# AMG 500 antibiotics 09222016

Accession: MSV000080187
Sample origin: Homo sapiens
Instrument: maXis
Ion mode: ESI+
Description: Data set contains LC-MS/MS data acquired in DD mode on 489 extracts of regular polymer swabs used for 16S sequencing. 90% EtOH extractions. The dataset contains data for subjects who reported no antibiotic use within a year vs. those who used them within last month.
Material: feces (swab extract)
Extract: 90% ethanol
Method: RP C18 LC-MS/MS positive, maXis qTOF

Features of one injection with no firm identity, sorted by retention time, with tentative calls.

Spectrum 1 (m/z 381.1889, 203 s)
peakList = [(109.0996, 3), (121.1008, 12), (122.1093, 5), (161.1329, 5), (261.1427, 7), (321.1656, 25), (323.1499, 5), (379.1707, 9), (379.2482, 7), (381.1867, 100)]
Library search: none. No formula scored well. By mass alone: 161.1329 C12H17+.

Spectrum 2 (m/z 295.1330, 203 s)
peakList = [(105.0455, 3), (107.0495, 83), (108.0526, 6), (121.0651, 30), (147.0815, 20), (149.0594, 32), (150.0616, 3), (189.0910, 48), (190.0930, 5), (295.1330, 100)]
Ion C19H19O3+, likely [M+H]+ of C19H18O3; structure open. (p = 0.75).
Chance of each structure: 1,7-bis(4-hydroxyphenyl)hepta-4E-6E-dien-3-one, O=C(C=CC=Cc1ccc(O)cc1)CCc1ccc(O)cc1 as [M+H]+ (0.46); Tetrahydrobisdemethoxydiferuloylmethane, O=C(CCc1ccc(O)cc1)CC(=O)CCc1ccc(O)cc1 as [M+H-H2O]+ (0.07); 7-(4-hydroxyphenyl)-1-phenylhept-1-ene-3,5-dione, O=C(C=Cc1ccccc1)CC(=O)CCc1ccc(O)cc1 as [M+H]+ (0.03); something else (0.44)

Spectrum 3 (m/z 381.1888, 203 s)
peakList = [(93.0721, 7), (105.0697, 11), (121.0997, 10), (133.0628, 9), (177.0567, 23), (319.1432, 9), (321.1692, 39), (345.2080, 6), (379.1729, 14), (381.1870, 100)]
Peaks explained: 133.0628 C7H10NaO+, 105.0697 C8H9+. Ion formula probably C18H30NaO7+.

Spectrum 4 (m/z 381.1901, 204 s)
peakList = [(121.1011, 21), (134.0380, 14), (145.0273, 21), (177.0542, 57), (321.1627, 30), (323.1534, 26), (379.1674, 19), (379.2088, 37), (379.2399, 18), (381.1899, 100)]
Ion formula probably C18H30NaO7+. A better scan would help confirm this.

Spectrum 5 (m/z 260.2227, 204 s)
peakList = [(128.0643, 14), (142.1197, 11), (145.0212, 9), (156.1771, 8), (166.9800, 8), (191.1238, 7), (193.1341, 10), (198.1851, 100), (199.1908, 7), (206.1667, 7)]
Ion C14H30NO3+, likely [M+H]+ of C14H29NO3; structure open. A better scan would help confirm this. (p = 0.70).
Chance of each structure for C14H29NO3 [M+H]+: N-[2-(2-hydroxyethoxy)ethyl]decanamide, CCCCCCCCCC(=O)NCCOCCO (0.06); N-[2-(2-hydroxyethoxy)ethyl]-N-octylacetamide, CCCCCCCCN(CCOCCO)C(C)=O (0.05); N-[3-(2-hydroxyethoxy)propyl]nonanamide, CCCCCCCCC(=O)NCCCOCCO (0.03); something else (0.86)

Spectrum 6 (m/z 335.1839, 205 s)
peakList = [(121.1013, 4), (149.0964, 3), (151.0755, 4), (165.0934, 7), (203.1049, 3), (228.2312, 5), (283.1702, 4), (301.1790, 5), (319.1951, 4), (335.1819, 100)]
Ion formula probably C17H28NaO5+. This spectrum alone may not be enough to confirm it.

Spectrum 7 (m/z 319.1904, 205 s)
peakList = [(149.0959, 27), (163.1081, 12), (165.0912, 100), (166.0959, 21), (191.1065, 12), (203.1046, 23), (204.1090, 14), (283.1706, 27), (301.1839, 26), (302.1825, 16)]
Fragment formulas: 165.0912 C10H13O2+, 149.0959 C10H13O+. Ion C19H27O4+, likely [M+H]+ of C19H26O4; structure open. (p = 0.72)

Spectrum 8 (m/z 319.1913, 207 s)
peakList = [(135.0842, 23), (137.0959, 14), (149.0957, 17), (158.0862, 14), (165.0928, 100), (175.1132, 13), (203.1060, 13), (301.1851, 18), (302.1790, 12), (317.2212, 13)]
Peaks explained: 203.1060 C13H15O2+, 149.0957 C10H13O+, 137.0959 C9H13O+. Ion formula probably C19H27O4+. Much of the strong signal is not assigned to this ion.
